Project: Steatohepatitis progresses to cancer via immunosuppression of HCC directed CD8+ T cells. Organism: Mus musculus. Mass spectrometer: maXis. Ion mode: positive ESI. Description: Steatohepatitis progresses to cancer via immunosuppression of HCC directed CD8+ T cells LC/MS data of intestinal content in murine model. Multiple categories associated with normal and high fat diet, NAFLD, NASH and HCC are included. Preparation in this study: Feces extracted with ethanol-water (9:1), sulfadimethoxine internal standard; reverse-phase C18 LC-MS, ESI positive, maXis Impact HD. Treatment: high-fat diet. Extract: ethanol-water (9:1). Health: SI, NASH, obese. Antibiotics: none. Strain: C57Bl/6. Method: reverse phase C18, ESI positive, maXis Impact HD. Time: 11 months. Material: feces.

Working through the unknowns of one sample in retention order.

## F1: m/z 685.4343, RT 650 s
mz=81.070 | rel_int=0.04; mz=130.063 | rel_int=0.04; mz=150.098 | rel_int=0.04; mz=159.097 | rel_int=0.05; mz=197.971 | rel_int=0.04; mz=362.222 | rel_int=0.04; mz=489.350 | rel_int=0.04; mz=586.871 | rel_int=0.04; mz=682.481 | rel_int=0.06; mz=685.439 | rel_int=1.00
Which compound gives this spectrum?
Ion formula probably C42H63NaO4P+. Another ion of the same compound would help confirm this.

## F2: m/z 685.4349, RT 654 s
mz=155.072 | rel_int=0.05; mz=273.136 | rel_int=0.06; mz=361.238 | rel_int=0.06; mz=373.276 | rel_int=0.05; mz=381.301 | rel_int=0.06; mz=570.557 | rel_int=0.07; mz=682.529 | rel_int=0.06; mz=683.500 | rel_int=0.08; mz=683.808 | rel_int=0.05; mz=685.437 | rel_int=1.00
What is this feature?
Ion formula probably C42H63NaO4P+. Another ion of the same compound would help confirm this.

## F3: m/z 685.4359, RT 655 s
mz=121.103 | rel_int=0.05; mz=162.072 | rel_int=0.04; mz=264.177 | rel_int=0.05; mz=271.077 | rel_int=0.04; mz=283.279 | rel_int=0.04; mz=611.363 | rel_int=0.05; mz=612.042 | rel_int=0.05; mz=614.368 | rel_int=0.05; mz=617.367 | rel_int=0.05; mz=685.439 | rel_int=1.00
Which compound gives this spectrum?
Ion formula probably C42H63NaO4P+. Another ion of the same compound would help confirm this.

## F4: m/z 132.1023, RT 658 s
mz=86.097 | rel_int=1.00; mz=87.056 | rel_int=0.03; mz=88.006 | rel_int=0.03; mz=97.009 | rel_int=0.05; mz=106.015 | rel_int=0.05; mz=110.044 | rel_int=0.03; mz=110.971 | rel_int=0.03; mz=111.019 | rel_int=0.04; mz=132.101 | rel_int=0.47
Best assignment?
C6H14NO2+; most likely C6H13NO2 as [M+H]+. No structure assigned. Likely class: Carboxylic acids and derivatives. This scan alone may not settle the call.
Assigned peaks: 86.097: C5H12N+ (CH2O2 lost) | 132.101: C6H14NO2+ (precursor)
Chance of each structure for C6H13NO2 [M+H]+: Leucine, CC(C)CC(N)C(=O)O, p=0.43 | Isoleucine, CCC(C)C(N)C(=O)O, p=0.06 | not listed, p=0.51

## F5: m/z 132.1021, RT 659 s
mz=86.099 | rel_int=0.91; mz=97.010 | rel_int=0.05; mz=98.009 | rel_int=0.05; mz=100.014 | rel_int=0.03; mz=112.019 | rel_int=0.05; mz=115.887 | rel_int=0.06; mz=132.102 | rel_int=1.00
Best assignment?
Composition C6H14NO2+; not identified further. This scan alone may not settle the call.

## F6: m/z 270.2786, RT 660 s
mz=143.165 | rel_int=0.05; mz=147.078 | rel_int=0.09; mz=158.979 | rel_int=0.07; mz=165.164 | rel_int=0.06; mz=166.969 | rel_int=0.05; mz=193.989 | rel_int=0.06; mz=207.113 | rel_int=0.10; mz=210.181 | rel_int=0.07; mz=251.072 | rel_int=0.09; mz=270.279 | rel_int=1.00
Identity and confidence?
Ion formula probably C17H36NO+. This scan alone may not settle the call.

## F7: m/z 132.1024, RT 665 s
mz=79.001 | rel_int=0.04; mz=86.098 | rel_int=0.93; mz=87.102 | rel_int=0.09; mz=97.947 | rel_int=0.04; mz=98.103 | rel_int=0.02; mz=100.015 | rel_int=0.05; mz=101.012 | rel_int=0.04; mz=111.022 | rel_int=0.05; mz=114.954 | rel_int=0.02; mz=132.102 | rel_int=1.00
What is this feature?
Composition C6H14NO2+; not identified further. This scan alone may not settle the call.

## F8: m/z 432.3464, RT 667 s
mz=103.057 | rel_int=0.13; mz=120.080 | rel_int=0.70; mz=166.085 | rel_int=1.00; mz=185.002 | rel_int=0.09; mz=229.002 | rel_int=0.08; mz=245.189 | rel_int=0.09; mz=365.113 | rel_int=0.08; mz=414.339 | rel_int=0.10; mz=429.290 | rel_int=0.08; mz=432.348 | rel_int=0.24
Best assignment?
Composition C27H46NO3+; not identified further.

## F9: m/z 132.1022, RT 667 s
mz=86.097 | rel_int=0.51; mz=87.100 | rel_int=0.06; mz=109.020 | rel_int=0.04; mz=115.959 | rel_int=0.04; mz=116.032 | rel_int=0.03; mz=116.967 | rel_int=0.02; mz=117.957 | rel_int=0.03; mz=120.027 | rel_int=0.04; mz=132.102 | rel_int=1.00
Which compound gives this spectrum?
Ion formula probably C6H14NO2+. This scan alone may not settle the call.
Assigned peaks: 86.097: C5H12N+ (CH2O2 lost) | 132.102: C6H14NO2+ (precursor)
Chance of each structure for C6H13NO2 [M+H]+: Leucine, CC(C)CC(N)C(=O)O, p=0.41 | Isoleucine, CCC(C)C(N)C(=O)O, p=0.03 | not listed, p=0.56

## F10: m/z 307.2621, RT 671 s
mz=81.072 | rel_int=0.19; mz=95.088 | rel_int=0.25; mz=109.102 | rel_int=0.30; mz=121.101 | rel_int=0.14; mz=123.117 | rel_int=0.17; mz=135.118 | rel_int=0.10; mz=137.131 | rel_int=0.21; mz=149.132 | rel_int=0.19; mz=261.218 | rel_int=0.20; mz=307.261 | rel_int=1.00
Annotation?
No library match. No confident formula. Small ions: 149.132 C11H17+, 123.117 C9H15+, 121.101 C9H13+.

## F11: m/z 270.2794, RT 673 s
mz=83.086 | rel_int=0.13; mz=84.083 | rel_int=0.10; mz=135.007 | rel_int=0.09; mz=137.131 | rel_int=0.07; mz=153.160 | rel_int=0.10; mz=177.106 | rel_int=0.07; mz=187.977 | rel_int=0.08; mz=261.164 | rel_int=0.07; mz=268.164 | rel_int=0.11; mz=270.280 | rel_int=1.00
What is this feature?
Ion formula probably C17H36NO+. This scan alone may not settle the call.

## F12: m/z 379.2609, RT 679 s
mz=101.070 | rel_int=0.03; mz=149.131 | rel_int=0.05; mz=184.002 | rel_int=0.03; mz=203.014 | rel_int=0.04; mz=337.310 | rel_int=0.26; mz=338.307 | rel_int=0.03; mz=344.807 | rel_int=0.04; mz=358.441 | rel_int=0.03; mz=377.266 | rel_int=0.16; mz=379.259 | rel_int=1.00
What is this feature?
Ion formula probably C24H36NaO2+. Another ion of the same compound would help confirm this.

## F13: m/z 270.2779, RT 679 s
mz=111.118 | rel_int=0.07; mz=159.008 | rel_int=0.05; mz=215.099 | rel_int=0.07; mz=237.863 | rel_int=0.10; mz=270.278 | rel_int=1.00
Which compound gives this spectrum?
Ion formula probably C17H36NO+. This scan alone may not settle the call.

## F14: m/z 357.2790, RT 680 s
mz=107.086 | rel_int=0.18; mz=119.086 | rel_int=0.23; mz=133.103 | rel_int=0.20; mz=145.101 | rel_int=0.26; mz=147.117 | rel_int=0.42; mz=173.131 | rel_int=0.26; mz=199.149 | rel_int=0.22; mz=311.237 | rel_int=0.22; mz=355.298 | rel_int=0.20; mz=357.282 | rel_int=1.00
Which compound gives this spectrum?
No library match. No confident formula. Precursor loses C2H6O to 311.237. Small ions: 147.117 C11H15+, 145.101 C11H13+, 107.086 C8H11+.

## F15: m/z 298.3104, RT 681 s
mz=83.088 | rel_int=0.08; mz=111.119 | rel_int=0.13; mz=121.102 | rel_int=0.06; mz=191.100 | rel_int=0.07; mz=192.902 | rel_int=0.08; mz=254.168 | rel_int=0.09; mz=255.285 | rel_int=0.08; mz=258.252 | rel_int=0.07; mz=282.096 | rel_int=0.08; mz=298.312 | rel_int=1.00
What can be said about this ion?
Ion formula probably C19H40NO+.

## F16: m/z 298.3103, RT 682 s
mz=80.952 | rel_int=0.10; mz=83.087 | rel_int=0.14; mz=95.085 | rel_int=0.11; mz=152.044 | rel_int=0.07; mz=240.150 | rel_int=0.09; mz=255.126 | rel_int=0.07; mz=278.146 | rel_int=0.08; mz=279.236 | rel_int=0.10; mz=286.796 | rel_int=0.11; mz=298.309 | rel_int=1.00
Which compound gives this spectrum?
Ion formula probably C19H40NO+. This scan alone may not settle the call.

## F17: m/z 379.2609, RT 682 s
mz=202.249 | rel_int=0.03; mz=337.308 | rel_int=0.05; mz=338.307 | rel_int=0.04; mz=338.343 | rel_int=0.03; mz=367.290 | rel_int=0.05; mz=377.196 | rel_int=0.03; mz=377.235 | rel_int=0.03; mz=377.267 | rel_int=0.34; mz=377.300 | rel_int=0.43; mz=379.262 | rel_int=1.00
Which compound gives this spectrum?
Composition C24H36NaO2+; not identified further. Another ion of the same compound would help confirm this.

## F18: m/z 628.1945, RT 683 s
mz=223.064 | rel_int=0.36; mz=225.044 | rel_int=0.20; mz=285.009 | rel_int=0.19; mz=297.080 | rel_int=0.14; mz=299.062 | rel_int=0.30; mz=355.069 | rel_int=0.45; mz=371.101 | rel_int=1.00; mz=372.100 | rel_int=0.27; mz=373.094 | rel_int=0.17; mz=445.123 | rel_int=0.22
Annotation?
Reads as siloxane background ion.

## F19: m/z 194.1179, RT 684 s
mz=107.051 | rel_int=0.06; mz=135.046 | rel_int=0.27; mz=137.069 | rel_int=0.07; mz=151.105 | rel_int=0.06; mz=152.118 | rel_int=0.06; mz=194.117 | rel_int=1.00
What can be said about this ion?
Composition C11H16NO2+; not identified further. This scan alone may not settle the call.

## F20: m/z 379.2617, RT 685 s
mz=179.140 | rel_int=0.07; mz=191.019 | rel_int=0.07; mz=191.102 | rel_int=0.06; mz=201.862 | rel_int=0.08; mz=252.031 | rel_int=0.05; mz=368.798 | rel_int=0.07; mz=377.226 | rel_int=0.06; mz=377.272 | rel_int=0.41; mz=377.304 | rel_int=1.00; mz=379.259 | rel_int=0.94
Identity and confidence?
Ion formula probably C24H36NaO2+. Another ion of the same compound would help confirm this. Some main peaks are unassigned, so the spectrum may be mixed.

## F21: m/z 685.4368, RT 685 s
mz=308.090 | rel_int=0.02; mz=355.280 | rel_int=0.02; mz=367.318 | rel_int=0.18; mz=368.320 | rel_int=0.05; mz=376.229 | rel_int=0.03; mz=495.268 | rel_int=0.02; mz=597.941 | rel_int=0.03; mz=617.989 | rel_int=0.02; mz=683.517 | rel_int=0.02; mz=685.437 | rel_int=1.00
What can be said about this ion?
Ion formula probably C42H63NaO4P+. Another ion of the same compound would help confirm this.

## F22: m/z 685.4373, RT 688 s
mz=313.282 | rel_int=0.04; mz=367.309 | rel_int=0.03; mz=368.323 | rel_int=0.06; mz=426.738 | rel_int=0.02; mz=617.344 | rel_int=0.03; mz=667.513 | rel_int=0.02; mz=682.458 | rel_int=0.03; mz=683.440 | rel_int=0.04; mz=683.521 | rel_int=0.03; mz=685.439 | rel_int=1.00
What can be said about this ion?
Ion formula probably C42H63NaO4P+. Another ion of the same compound would help confirm this.

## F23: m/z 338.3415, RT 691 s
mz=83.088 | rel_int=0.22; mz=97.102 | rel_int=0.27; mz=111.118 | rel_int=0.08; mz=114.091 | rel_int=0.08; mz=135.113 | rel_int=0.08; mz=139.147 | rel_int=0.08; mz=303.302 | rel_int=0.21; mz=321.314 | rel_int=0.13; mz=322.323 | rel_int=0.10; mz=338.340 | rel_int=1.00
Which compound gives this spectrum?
Likely the lipid FA 22:1 amide (C22H43NO, [M+H]+).

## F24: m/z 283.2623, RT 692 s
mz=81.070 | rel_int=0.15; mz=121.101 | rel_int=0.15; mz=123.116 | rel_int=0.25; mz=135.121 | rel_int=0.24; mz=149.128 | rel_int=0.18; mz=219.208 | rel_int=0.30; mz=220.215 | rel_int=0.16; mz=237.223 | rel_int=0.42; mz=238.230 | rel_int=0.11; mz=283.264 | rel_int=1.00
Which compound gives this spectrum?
Composition C18H35O2+; not identified further.

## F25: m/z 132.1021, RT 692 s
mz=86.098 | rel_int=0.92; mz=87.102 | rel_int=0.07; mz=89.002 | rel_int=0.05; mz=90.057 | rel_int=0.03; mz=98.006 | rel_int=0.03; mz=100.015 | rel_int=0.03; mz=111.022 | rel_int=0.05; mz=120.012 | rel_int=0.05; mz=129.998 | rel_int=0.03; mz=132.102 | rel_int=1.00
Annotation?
Composition C6H14NO2+; not identified further. This scan alone may not settle the call.

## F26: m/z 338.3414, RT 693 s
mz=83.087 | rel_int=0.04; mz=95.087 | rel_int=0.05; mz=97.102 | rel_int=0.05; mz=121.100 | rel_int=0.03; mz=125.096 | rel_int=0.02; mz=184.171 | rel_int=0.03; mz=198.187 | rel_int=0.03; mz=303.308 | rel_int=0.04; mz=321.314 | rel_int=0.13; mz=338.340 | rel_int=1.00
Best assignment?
Composition C22H44NO+; not identified further. This scan alone may not settle the call.

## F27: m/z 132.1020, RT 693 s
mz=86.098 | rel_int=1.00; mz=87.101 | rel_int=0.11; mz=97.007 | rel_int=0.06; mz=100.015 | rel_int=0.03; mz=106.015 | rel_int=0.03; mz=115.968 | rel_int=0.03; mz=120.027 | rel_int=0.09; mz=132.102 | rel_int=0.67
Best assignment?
Composition C6H14NO2+; not identified further. This scan alone may not settle the call.

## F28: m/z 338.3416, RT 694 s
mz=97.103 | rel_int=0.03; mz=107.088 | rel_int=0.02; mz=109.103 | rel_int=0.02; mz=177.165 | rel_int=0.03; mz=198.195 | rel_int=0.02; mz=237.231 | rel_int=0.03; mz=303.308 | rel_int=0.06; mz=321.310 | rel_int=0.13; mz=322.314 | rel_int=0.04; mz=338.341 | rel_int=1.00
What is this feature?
Ion formula probably C22H44NO+.

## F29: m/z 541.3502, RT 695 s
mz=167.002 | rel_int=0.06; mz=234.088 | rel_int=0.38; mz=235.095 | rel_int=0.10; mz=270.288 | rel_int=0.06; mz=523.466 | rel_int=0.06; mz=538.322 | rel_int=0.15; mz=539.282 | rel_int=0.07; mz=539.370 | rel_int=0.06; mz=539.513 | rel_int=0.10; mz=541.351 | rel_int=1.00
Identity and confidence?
Ion formula probably C31H50NaO6+. Another ion of the same compound would help confirm this.

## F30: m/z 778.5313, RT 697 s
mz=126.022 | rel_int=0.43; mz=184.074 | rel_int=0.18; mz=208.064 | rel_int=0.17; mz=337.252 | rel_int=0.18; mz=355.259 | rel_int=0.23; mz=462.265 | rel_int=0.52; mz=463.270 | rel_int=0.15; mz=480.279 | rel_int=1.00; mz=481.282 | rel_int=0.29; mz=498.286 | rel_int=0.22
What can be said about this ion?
Composition C42H78NNaO8P+; not identified further. Another ion of the same compound would help confirm this.

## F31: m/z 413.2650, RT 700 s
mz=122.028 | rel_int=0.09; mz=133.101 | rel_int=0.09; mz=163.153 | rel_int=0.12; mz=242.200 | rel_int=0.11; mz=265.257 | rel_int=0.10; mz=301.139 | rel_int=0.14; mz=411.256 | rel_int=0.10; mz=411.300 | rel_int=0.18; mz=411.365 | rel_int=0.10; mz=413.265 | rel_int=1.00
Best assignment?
Ion formula probably C24H38NaO4+. This scan alone may not settle the call.

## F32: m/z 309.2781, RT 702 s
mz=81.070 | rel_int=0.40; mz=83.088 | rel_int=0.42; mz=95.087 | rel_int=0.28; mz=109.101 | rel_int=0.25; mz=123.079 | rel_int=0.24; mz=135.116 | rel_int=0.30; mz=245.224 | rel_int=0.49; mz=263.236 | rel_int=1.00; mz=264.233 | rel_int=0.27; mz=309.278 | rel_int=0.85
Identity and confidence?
Composition C20H37O2+; not identified further. This scan alone may not settle the call.

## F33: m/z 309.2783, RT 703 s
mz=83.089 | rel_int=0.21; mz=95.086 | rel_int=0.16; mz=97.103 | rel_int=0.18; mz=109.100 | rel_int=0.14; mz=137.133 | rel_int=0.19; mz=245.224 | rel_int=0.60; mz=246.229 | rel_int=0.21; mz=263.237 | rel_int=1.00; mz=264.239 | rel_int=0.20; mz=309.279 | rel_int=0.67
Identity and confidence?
Composition C20H37O2+; not identified further. This scan alone may not settle the call.

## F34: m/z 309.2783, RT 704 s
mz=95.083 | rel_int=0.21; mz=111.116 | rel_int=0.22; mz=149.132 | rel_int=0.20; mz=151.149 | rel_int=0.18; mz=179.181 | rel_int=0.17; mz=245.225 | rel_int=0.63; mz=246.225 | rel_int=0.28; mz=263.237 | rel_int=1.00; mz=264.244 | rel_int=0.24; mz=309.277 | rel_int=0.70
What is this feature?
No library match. No confident formula. Precursor loses C2H6O to 263.237. Small ions: 151.149 C11H19+, 149.132 C11H17+, 111.116 C8H15+.
